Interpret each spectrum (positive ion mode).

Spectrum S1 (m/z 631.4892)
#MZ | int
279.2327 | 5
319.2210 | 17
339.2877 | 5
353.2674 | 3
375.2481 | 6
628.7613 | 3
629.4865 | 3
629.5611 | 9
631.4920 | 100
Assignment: Ion formula probably C37H68NaO6+. RT = 11.1 min.
Annotated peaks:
319.2210 C18H32NaO3+
353.2674 C21H37O4+
375.2481 C21H36NaO4+

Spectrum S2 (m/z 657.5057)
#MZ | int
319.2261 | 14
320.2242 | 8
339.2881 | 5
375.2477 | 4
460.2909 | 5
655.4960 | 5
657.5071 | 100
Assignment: Ion formula probably C39H70NaO6+. RT = 11.1 min.
Annotated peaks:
319.2261 C20H31O3+
339.2881 C21H39O3+
375.2477 C21H36NaO4+
657.5071 C39H70NaO6+ precursor

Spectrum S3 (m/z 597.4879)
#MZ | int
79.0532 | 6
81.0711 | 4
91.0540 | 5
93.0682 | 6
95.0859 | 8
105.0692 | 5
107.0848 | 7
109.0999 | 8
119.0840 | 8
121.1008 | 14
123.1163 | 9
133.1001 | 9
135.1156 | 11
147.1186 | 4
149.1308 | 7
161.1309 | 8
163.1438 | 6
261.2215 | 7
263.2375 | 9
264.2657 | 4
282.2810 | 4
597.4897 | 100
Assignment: Fragments with one fitting formula: 135.1156 C10H15+, 133.1001 C10H13+, 123.1163 C9H15+, 121.1008 C9H13+, 107.0848 C8H11+, 105.0692 C8H9+, 95.0859 C7H11+, 91.0540 C7H7+, 79.0532 C6H7+. RT = 11.1 min

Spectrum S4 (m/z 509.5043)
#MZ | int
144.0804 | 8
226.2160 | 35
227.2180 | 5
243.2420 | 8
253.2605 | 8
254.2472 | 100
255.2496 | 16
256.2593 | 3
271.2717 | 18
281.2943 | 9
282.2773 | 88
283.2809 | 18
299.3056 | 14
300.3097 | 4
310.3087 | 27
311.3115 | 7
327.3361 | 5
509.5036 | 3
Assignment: [M+H]+ of C32H64N2O2; a weak lead is N-[2-(tetradecanoylamino)ethyl]hexadecanamide, CCCCCCCCCCCCCCCC(=O)NCCNC(=O)CCCCCCCCCCCCC or something close to it. Class: Fatty Acyls. Confidence 0.50. RT = 11.2 min.
Ranked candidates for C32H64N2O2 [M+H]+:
N-[2-(tetradecanoylamino)ethyl]hexadecanamide, CCCCCCCCCCCCCCCC(=O)NCCNC(=O)CCCCCCCCCCCCC, p=0.50
none of these, p=0.50
Annotated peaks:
226.2160 C14H28NO+
243.2420 C14H31N2O+
254.2472 C16H32NO+
271.2717 C16H35N2O+
281.2943 C18H37N2+
282.2773 C18H36NO+
299.3056 C18H39N2O+
310.3087 C20H40NO+
327.3361 C20H43N2O+
509.5036 C32H65N2O2+ precursor

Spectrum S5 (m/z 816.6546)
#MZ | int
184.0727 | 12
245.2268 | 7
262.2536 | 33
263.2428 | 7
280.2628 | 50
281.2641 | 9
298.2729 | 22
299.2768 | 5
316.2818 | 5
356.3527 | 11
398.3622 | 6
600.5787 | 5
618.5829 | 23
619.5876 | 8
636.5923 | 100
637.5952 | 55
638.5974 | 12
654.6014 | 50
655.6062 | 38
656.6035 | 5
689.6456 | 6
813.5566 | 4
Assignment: A weak lead: HexCer 40:1;O4, C46H89NO10, [M+H]+. Confidence 0.67. RT = 11.4 min.
Annotated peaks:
184.0727 C9H12O4+•
245.2268 C18H29+
280.2628 C18H34NO+
298.2729 C18H36NO2+
316.2818 C18H38NO3+
356.3527 C22H46NO2+
398.3622 C24H48NO3+
618.5829 C40H76NO3+
636.5923 C40H78NO4+
654.6014 C40H80NO5+
689.6456 C45H85O4+

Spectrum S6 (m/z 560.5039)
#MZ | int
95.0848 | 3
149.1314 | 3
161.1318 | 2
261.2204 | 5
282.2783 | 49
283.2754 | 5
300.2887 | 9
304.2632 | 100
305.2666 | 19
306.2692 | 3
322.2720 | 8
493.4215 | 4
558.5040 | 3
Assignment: Ion C36H66NO3+, likely [M+H]+ of C36H65NO3; structure open. Confidence 0.88. RT = 11.4 min.
Ranked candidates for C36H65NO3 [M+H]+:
CCC=CCC=CCC=CCCCCCCCC(=O)NCCOC(=O)CCCCCCCCCCCCCCC (in silico), p=0.14
CCC=CCC=CCC=CCCCCCCCC(=O)OCCNC(=O)CCCCCCCCCCCCCCC (in silico), p=0.07
none of these, p=0.79
Annotated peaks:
261.2204 C18H29O+
282.2783 C18H36NO+
300.2887 C18H38NO2+
304.2632 C20H34NO+
322.2720 C20H36NO2+

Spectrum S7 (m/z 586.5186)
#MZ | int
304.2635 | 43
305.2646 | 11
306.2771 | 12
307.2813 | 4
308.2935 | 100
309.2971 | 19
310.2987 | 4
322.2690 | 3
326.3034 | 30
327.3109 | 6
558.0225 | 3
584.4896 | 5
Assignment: Ion C38H68NO3+, likely [M+H]+ of C38H67NO3; structure open. Confidence 0.75. RT = 11.4 min.
Ranked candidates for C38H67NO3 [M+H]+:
CCC=CCC=CCC=CCCCCCCCC(=O)OCCNC(=O)CCCCCCCC=CCCCCCCCC (in silico), p=0.15
CCCCCC=CCC=CCCCCCCCC(=O)N(CCO)C(=O)CCCCCCCC=CCC=CCCCCC, p=0.09
none of these, p=0.76
Annotated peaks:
304.2635 C20H34NO+
306.2771 C20H36NO+
308.2935 C20H38NO+
326.3034 C20H40NO2+

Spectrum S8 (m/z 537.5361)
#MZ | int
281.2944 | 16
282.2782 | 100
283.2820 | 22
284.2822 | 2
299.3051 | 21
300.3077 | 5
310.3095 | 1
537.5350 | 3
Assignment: [M+H]+ of C34H68N2O2; a weak lead is N-[2-(hexadecanoylamino)ethyl]hexadecanamide, CCCCCCCCCCCCCCCC(=O)NCCNC(=O)CCCCCCCCCCCCCCC or something close to it. Class: Fatty Acyls. Confidence 0.68. RT = 12.0 min.
Ranked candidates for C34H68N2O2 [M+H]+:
N-[2-(hexadecanoylamino)ethyl]hexadecanamide, CCCCCCCCCCCCCCCC(=O)NCCNC(=O)CCCCCCCCCCCCCCC, p=0.68
none of these, p=0.32
Annotated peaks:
281.2944 C18H37N2+
282.2782 C18H36NO+
299.3051 C18H39N2O+
537.5350 C34H69N2O2+ precursor

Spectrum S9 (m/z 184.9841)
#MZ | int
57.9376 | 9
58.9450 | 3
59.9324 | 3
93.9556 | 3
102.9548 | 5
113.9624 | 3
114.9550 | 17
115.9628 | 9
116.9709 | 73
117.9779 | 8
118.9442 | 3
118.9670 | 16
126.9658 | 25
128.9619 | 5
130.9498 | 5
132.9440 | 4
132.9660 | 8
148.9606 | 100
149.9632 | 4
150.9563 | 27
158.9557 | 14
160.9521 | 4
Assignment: Reads as inorganic or metal-containing ion. Confidence 0.80. RT = 13.2 min

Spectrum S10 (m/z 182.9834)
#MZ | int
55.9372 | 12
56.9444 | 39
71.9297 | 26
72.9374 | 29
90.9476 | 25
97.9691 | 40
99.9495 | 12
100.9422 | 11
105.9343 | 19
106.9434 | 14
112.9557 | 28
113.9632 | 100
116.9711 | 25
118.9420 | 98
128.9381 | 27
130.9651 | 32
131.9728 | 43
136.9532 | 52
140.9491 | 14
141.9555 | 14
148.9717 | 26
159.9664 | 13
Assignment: Reads as inorganic or metal-containing ion. Confidence 0.80. RT = 13.4 min

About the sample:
Source given for the study: food metagenome
Acquired on: maXis
Material: chia seed black organic superfood
Method: dilution 1x
Title: GFOP - subsets - Qemistree
